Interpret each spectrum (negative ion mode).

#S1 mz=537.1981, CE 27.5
- 59.0139(70) = C2H3O2-
- 71.0140(44) = C3H3O2-
- 89.0245(50) = C3H5O3-
- 101.0245(27)
- 109.0299(50) = C6H5O2-
- 121.0298(79) = C7H5O2-
- 122.0376(61)
- 133.0297(75) = C8H5O2-
- 134.0375(32)
- 135.0455(261) = C8H7O2-
- 136.0165(38)
- 146.0373(69)
- 149.0246(608) = C8H5O3-
- 150.0325(434) = C8H6O3-•
- 151.0407(49) = C8H7O3-
- 161.0247(64) = C9H5O3-
- 164.0482(176) = C9H8O3-•
- 165.0559(505) = C9H9O3-
- 177.0192(59) = C9H5O4-
- 179.0352(245) = C9H7O4-
- 179.0714(108) = C10H11O3-
- 180.0426(40)
- 193.0508(29)
- 195.0665(422) = C10H11O4-
- 279.0670(33)
- 283.0973(28)
- 297.1136(37)
- 312.1006(302) = C18H16O5-•
- 327.1242(999) = C19H19O5-
- 328.1278(79)
- 339.1227(72)
- 341.0881(39)
- 345.1350(32)
- 357.1342(49) = C20H21O6-
- 375.1475(65)
- 447.1416(37)
Call: Likely formula C26H34O12 ([M-H]-, ion C26H33O12-). Class: Lignan glycosides.
Structure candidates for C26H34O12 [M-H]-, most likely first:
COc1cc(C(O)C2COC(c3ccc(OC4OC(CO)C(O)C(O)C4O)c(OC)c3)C2CO)ccc1O: 0.08
Olivil 4'-O-glucoside, COc1cc(C2OCC(O)(Cc3ccc(OC4OC(CO)C(O)C(O)C4O)c(OC)c3)C2CO)ccc1O: 0.03
none of these: 0.89

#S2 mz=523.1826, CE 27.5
- 59.0137(30)
- 71.0138(27)
- 119.0504(79) = C8H7O-
- 129.0346(125) = C9H5O-
- 130.0428(24)
- 134.0377(181) = C8H6O2-•
- 135.0457(35)
- 145.0295(34)
- 146.0376(167) = C9H6O2-•
- 147.0454(700) = C9H7O2-
- 148.0490(27)
- 149.0609(310) = C9H9O2-
- 150.0322(62)
- 161.0603(92) = C10H9O2-
- 163.0403(223) = C9H7O3-
- 164.0480(291) = C9H8O3-•
- 165.0559(999) = C9H9O3-
- 166.0593(35)
- 179.0716(584) = C10H11O3-
- 180.0742(20)
- 219.0661(74) = C12H11O4-
- 313.1081(250) = C18H17O5-
- 314.1107(22)
- 325.1090(67) = C19H17O5-
- 327.1099(25)
- 343.1187(66) = C19H19O6-
- 361.1299(51) = C19H21O7-
- 362.1317(21)
- 438.0291(21)
Call: [M-H]- of C25H32O12; a weak lead is COc1cc(C(O)C(CO)Oc2ccc(C=CCO)cc2OC2OC(CO)C(O)C(O)C2O)ccc1O or something close to it. Class: Lignan glycosides.

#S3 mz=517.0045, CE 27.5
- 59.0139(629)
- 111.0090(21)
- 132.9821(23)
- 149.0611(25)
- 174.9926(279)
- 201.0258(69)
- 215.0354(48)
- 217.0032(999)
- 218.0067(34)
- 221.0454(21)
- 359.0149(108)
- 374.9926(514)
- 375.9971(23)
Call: Small ions: 59.0139 C2H3O2-. Formula candidates: C17H13N2O15S-, score 0.19.

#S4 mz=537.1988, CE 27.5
- 59.0139(78) = C2H3O2-
- 71.0138(59) = C3H3O2-
- 89.0246(43) = C3H5O3-
- 101.0246(27)
- 109.0297(135) = C6H5O2-
- 121.0297(33)
- 122.0379(40)
- 135.0455(33)
- 136.0168(84)
- 146.0377(57)
- 149.0248(79) = C8H5O3-
- 150.0325(223) = C8H6O3-•
- 151.0405(80) = C8H7O3-
- 161.0608(32)
- 165.0559(260) = C9H9O3-
- 175.0401(71) = C10H7O3-
- 176.0479(87)
- 179.0715(50) = C10H11O3-
- 180.0431(32)
- 189.0562(48) = C11H9O3-
- 190.0637(48)
- 191.0716(118) = C11H11O3-
- 195.0665(213) = C10H11O4-
- 251.0717(37)
- 267.0667(75) = C16H11O4-
- 279.0666(103) = C17H11O4-
- 282.0900(63)
- 294.0904(71)
- 297.0777(34)
- 297.1137(138) = C18H17O4-
- 312.1008(181) = C18H16O5-•
- 327.1241(999) = C19H19O5-
- 328.1272(92)
- 345.1347(97) = C19H21O6-
- 357.1350(155) = C20H21O6-
- 375.1449(97) = C20H23O7-
Call: Likely formula C26H34O12 ([M-H]-, ion C26H33O12-).
Structure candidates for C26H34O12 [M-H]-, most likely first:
COc1cc(C(O)C2COC(c3ccc(OC4OC(CO)C(O)C(O)C4O)c(OC)c3)C2CO)ccc1O: 0.08
Olivil 4'-O-glucoside, COc1cc(C2OCC(O)(Cc3ccc(OC4OC(CO)C(O)C(O)C4O)c(OC)c3)C2CO)ccc1O: 0.03
none of these: 0.89

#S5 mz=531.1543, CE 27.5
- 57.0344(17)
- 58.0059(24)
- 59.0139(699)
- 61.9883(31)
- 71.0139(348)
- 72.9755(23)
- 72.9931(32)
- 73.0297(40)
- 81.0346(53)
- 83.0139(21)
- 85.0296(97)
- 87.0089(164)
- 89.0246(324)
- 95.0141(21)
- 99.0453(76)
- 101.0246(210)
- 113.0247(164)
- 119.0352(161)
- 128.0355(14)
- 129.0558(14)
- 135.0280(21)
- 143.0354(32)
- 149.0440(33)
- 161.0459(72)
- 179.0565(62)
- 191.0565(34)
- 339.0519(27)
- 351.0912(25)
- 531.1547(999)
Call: Small ions: 161.0459 C6H9O5-, 119.0352 C4H7O4-, 113.0247 C5H5O3-, 101.0246 C4H5O3-, 99.0453 C5H7O2-, 89.0246 C3H5O3-, 87.0089 C3H3O3-, 85.0296 C4H5O2-, 81.0346 C5H5O-, 73.0297 C3H5O2-, 71.0139 C3H3O2-, 59.0139 C2H3O2-. Formula candidates: C26H28ClN2O8-, score 0.13.

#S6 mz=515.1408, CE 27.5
- 59.0138(43) = C2H3O2-
- 67.0189(30)
- 71.0139(33)
- 85.0296(60) = C4H5O2-
- 87.0089(35)
- 89.0247(23)
- 93.0347(178) = C6H5O-
- 111.0452(36)
- 127.0401(21)
- 133.0296(22)
- 135.0454(228) = C8H7O2-
- 161.0248(95) = C9H5O3-
- 173.0458(164) = C7H9O5-
- 179.0352(249) = C9H7O4-
- 191.0564(999) = C7H11O6-
- 192.0599(32)
- 323.0773(44) = C15H15O8-
- 341.0883(37)
- 353.0882(135) = C16H17O9-
- 515.1414(187) = C22H27O14- precursor
Call: [M-H]- of C22H28O14; a weak lead is O=C(C=Cc1ccc(OC2OC(CO)C(O)C(O)C2O)c(O)c1)OC1CC(O)(C(=O)O)CC(O)C1O or something close to it.
Structure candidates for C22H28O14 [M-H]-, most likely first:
O=C(C=Cc1ccc(OC2OC(CO)C(O)C(O)C2O)c(O)c1)OC1CC(O)(C(=O)O)CC(O)C1O: 0.34
4-O-(4-O-glucopyranosylcaffeoyl)quinic acid, O=C(C=Cc1ccc(OC2OC(CO)C(O)C(O)C2O)c(O)c1)OC1C(O)CC(O)(C(=O)O)CC1O: 0.04
none of these: 0.62

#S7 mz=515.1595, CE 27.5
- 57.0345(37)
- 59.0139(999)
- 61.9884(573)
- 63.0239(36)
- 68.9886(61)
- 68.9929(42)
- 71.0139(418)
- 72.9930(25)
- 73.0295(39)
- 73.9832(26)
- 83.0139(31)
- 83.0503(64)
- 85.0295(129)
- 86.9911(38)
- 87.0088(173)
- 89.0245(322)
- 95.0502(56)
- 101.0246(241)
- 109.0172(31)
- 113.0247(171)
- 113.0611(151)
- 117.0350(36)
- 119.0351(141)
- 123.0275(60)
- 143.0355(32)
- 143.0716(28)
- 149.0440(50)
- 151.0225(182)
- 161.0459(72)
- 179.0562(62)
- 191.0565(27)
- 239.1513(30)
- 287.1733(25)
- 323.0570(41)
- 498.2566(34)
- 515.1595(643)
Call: Small ions: 161.0459 C6H9O5-, 119.0351 C4H7O4-, 113.0611 C6H9O2-, 113.0247 C5H5O3-, 101.0246 C4H5O3-, 95.0502 C6H7O-, 89.0245 C3H5O3-, 87.0088 C3H3O3-, 85.0295 C4H5O2-, 83.0503 C5H7O-, 71.0139 C3H3O2-, 59.0139 C2H3O2-.

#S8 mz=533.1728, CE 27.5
- 85.0296(76) = C4H5O2-
- 93.0347(26)
- 191.0563(999) = C7H11O6-
- 192.0599(30)
Call: Best ion formula, uncertain: C19H33O17-.

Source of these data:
Study organism: Platycodon grandiflorus
Acquired on: Q Exactive
Data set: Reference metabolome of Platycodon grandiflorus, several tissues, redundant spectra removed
